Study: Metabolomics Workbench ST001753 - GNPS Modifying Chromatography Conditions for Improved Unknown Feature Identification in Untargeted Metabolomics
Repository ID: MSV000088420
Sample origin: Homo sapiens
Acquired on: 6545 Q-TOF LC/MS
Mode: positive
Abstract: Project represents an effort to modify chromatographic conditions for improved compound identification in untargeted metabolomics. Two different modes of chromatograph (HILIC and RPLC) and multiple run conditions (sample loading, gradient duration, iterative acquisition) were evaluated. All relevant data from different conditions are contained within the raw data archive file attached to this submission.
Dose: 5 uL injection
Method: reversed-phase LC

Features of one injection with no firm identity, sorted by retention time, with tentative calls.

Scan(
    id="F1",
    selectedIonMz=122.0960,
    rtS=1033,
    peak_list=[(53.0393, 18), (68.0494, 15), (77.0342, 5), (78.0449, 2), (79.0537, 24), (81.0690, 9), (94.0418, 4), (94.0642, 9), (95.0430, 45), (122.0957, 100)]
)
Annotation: C8H12N+; most likely C8H11N as [M+H]+. No structure assigned. Class: Pyridines and derivatives.
Chance of each structure for C8H11N [M+H]+: 2,4,6-Trimethylpyridine, Cc1cc(C)nc(C)c1 (0.30); 2,3,6-trimethylpyridine, Cc1ccc(C)c(C)n1 (0.08); other (0.62)

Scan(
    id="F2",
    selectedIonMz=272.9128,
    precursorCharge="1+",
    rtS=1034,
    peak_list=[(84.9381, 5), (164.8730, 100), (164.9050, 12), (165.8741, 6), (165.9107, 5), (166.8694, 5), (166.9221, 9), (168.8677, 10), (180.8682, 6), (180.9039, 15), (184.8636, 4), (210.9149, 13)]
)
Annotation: Reads as inorganic or metal-containing ion.

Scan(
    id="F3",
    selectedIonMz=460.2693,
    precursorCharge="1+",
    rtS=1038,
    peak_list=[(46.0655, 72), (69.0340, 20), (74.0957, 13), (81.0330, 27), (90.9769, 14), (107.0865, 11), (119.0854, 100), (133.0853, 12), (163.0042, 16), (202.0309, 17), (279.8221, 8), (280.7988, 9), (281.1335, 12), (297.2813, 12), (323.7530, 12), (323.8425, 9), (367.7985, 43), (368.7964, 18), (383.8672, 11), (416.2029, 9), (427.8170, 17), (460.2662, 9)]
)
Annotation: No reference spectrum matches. No confident formula. Low-mass fragments fit 119.0854 C9H11+, 107.0865 C8H11+, 74.0957 C4H12N+, 69.0340 C4H5O+, 46.0655 C2H8N+.

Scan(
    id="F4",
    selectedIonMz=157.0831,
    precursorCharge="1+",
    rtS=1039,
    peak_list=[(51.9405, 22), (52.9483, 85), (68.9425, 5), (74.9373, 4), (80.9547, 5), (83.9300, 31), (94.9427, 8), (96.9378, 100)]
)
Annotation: Reads as inorganic or metal-containing ion.

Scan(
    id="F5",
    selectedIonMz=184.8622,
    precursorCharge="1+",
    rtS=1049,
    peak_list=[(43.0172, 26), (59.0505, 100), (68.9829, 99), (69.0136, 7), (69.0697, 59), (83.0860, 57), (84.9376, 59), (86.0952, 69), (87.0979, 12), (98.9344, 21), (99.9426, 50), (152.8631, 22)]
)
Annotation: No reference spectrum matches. No confident formula.

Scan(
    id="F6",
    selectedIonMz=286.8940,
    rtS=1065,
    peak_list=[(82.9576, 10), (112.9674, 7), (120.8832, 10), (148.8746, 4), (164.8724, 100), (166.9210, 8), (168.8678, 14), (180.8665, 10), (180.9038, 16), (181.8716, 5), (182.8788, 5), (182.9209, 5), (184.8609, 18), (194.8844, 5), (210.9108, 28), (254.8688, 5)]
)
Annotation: Reads as inorganic or metal-containing ion.

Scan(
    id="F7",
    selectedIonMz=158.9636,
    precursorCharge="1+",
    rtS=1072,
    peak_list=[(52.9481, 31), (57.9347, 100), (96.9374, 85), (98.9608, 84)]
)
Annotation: Reads as inorganic or metal-containing ion.

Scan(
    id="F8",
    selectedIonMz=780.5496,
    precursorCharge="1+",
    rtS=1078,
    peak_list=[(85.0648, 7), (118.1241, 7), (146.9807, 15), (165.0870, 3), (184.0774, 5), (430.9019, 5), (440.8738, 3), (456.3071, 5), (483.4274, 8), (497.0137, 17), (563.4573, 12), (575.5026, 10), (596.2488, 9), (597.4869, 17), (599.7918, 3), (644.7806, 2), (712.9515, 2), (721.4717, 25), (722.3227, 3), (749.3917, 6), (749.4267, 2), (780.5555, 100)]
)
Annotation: Fragments: 575.5026 C37H67O4+, 563.4573 C35H64O3P+, 85.0648 C5H9O+. The ion is C44H79NO8P+.

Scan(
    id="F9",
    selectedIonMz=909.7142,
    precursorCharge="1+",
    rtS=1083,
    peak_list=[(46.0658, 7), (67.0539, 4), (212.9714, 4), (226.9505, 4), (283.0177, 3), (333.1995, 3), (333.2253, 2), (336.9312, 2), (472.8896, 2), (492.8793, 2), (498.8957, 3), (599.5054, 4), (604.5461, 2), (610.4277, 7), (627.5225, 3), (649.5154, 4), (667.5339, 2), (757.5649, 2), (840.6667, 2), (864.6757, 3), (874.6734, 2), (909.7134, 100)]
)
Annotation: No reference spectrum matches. No confident formula. Neutral losses: H2O + NH3 to 874.6734. Low-mass fragments fit 67.0539 C5H7+, 46.0658 C2H8N+.

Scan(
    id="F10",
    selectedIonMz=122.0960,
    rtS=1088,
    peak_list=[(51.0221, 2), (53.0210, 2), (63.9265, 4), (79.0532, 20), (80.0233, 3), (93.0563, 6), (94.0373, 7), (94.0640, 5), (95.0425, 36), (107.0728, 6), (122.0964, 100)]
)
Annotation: C8H12N+; most likely C8H11N as [M+H]+. No structure assigned.

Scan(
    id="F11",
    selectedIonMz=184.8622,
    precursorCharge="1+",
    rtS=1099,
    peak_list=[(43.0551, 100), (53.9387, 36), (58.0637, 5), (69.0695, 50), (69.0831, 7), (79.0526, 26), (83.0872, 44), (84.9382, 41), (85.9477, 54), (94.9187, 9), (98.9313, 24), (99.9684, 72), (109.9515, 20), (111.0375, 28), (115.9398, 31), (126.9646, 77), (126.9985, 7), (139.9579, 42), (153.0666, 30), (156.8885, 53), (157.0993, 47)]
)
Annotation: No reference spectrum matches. No confident formula.

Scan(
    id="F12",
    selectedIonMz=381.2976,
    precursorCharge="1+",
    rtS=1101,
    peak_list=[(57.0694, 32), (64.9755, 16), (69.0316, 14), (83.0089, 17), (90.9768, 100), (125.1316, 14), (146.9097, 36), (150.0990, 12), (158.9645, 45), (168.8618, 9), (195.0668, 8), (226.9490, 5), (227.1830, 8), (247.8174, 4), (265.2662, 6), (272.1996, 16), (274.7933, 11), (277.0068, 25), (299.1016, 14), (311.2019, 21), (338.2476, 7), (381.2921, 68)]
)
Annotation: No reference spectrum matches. No confident formula. Low-mass fragments fit 125.1316 C9H17+, 57.0694 C4H9+.

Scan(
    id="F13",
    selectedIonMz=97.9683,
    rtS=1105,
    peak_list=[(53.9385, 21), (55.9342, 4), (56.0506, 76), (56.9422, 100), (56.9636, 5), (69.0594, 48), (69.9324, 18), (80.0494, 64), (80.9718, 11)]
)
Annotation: Reads as inorganic or metal-containing ion. This scan alone may not settle the call.

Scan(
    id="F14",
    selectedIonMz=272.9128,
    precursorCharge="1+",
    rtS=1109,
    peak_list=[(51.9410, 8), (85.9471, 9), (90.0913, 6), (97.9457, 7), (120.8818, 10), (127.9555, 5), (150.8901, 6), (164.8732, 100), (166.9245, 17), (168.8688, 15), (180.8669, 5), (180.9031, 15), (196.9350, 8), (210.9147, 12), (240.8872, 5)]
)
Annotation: Reads as inorganic or metal-containing ion.

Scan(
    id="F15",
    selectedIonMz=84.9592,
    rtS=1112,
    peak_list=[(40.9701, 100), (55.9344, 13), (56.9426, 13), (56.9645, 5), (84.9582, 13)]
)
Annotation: Reads as inorganic or metal-containing ion.

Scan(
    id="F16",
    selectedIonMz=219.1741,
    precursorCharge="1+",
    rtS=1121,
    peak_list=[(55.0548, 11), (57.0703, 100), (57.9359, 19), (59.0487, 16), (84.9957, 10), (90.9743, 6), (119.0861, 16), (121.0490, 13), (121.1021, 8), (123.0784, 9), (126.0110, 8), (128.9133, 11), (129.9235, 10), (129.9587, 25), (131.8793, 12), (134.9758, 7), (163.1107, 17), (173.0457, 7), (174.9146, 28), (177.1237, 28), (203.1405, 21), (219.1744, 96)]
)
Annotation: C15H23O+; most likely C15H22O as [M+H]+. No structure assigned.

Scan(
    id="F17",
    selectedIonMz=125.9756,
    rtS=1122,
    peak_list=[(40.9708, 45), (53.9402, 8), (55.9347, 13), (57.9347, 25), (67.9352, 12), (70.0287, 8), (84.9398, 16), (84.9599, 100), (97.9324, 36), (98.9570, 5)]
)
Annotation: Reads as inorganic or metal-containing ion.

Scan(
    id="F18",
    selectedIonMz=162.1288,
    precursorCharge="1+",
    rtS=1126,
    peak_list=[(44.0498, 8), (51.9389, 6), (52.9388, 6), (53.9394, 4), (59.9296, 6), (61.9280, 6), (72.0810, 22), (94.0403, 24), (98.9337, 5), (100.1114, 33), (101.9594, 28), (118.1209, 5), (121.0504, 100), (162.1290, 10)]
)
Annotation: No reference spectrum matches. No confident formula. Low-mass fragments fit 100.1114 C6H14N+, 44.0498 C2H6N+.

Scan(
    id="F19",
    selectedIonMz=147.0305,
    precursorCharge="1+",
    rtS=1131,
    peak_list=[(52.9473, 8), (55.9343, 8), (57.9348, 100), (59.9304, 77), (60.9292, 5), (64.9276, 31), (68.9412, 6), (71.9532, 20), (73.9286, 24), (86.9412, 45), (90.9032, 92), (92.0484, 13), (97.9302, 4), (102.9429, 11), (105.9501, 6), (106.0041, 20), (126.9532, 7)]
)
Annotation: Reads as inorganic or metal-containing ion.

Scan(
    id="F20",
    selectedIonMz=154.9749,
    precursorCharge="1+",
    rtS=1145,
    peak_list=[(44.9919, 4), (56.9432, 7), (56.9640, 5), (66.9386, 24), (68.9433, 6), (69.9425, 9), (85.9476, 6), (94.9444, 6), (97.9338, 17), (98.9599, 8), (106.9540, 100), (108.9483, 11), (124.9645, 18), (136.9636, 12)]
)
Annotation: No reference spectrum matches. Formula candidates: C3H4ClO5+ 0.08. Neutral losses: H2O to 136.9636, CH2O to 124.9645.

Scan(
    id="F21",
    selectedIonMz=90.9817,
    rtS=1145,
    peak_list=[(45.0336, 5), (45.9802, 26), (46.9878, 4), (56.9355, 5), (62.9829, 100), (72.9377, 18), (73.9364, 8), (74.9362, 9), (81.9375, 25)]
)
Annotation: Reads as inorganic or metal-containing ion.

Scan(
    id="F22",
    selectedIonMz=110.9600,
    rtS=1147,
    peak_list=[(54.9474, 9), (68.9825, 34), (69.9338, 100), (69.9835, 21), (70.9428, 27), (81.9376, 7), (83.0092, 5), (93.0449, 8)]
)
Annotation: Reads as inorganic or metal-containing ion.
